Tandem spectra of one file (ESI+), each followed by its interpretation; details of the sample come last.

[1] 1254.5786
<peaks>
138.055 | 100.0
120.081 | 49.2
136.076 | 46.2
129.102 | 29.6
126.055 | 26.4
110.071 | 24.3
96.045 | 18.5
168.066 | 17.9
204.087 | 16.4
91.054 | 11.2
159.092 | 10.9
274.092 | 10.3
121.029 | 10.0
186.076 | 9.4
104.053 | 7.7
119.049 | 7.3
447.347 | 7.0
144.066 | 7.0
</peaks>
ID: By mass alone: 168.066 C8H10NO3+, 159.092 C10H11N2+, 144.066 C6H10NO3+, 138.055 C7H8NO2+, 136.076 C8H10NO+, 129.102 C6H13N2O+, 126.055 C6H8NO2+, 120.081 C8H10N+, 110.071 C5H8N3+, 96.045 C5H6NO+, 91.054 C7H7+. Often a marker: 136.076 (tyrosine immonium), 120.081 (phenylalanine immonium), 110.071 (histidine immonium); isomers are possible. Formula: undetermined. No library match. RT 52.9 min.

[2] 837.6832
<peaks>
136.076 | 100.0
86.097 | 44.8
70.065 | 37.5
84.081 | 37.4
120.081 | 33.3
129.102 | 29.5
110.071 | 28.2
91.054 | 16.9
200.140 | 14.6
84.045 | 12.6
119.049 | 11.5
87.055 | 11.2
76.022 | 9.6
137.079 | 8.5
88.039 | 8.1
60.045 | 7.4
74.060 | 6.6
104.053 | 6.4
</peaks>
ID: By mass alone: 136.076 C8H10NO+, 129.102 C6H13N2O+, 120.081 C8H10N+, 110.071 C5H8N3+, 91.054 C7H7+, 88.039 C3H6NO2+, 87.055 C3H7N2O+, 86.097 C5H12N+, 84.081 C5H10N+, 84.045 C4H6NO+, 74.060 C3H8NO+, 70.065 C4H8N+, 60.045 C2H6NO+. Often a marker: 136.076 (tyrosine immonium), 120.081 (phenylalanine immonium), 110.071 (histidine immonium); isomers are possible. Formula: undetermined. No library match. RT 40.4 min.

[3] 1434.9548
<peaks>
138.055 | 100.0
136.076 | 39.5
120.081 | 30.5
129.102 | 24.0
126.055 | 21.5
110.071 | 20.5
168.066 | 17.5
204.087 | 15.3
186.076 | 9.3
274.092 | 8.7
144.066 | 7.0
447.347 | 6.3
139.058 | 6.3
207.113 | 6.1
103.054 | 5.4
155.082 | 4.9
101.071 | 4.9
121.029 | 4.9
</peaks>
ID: By mass alone: 168.066 C8H10NO3+, 144.066 C6H10NO3+, 138.055 C7H8NO2+, 136.076 C8H10NO+, 129.102 C6H13N2O+, 126.055 C6H8NO2+, 120.081 C8H10N+, 110.071 C5H8N3+, 103.054 C8H7+. Often a marker: 136.076 (tyrosine immonium), 120.081 (phenylalanine immonium), 110.071 (histidine immonium); isomers are possible. Formula: undetermined. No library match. RT 52.7 min.

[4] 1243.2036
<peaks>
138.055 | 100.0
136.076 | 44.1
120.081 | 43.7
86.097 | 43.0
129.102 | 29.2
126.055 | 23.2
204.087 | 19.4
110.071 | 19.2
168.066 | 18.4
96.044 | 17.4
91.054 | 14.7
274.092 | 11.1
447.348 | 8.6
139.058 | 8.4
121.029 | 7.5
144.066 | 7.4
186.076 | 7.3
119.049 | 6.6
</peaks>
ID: By mass alone: 168.066 C8H10NO3+, 144.066 C6H10NO3+, 138.055 C7H8NO2+, 136.076 C8H10NO+, 129.102 C6H13N2O+, 126.055 C6H8NO2+, 120.081 C8H10N+, 110.071 C5H8N3+, 96.044 C5H6NO+, 91.054 C7H7+, 86.097 C5H12N+. Often a marker: 136.076 (tyrosine immonium), 120.081 (phenylalanine immonium), 110.071 (histidine immonium); isomers are possible. Formula: undetermined. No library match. RT 53.1 min.

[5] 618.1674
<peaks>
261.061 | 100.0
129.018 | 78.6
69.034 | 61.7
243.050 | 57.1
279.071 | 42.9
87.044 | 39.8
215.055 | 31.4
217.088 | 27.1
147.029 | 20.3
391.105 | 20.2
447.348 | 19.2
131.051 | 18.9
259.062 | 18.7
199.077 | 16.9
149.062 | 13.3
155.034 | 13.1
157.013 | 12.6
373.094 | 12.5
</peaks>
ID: By mass alone: 157.013 C6H5O5+, 155.034 C7H7O4+, 147.029 C5H7O5+, 129.018 C5H5O4+, 87.044 C4H7O2+, 69.034 C4H5O+. Formula: undetermined. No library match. RT 1.0 min.

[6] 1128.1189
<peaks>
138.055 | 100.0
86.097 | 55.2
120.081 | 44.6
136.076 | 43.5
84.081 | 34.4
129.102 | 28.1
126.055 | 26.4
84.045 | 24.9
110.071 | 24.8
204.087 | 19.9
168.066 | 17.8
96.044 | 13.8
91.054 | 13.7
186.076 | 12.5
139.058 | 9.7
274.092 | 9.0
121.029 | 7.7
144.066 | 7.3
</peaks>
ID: By mass alone: 168.066 C8H10NO3+, 144.066 C6H10NO3+, 138.055 C7H8NO2+, 136.076 C8H10NO+, 129.102 C6H13N2O+, 126.055 C6H8NO2+, 120.081 C8H10N+, 110.071 C5H8N3+, 96.044 C5H6NO+, 91.054 C7H7+, 86.097 C5H12N+, 84.081 C5H10N+, 84.045 C4H6NO+. Often a marker: 136.076 (tyrosine immonium), 120.081 (phenylalanine immonium), 110.071 (histidine immonium); isomers are possible. Formula: undetermined. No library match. RT 52.4 min.

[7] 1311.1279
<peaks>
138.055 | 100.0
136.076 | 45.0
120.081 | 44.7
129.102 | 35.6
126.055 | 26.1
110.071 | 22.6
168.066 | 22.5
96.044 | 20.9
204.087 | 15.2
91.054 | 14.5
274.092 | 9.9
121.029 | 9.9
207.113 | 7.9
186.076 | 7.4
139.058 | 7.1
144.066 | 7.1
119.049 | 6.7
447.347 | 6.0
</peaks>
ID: By mass alone: 168.066 C8H10NO3+, 144.066 C6H10NO3+, 138.055 C7H8NO2+, 136.076 C8H10NO+, 129.102 C6H13N2O+, 126.055 C6H8NO2+, 120.081 C8H10N+, 110.071 C5H8N3+, 96.044 C5H6NO+, 91.054 C7H7+. Often a marker: 136.076 (tyrosine immonium), 120.081 (phenylalanine immonium), 110.071 (histidine immonium); isomers are possible. Formula: undetermined. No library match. RT 53.0 min.

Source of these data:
Sample origin: Micrurus mipartitus multifasciatus
MS platform: Q Exactive
Preparation in this study: Venom analysed by top-down LC-MS/MS on a Q Exactive, either native or after disulfide reduction.
Run details: material: venom; treatment: native (no reduction)
Data set: Micrurus Top-down Venom Proteomics
